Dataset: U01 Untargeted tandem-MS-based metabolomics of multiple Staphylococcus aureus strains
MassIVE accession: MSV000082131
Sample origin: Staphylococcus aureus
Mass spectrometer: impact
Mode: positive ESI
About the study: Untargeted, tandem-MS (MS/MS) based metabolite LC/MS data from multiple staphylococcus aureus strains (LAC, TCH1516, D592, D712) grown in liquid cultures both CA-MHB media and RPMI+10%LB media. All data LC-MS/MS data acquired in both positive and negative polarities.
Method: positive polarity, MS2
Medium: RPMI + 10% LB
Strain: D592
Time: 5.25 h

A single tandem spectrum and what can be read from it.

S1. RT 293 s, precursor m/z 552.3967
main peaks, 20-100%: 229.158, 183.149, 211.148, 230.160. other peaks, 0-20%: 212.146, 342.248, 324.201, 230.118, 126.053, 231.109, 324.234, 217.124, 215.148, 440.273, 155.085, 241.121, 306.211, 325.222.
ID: Fragments with one fitting formula: 155.085 C12H11+.
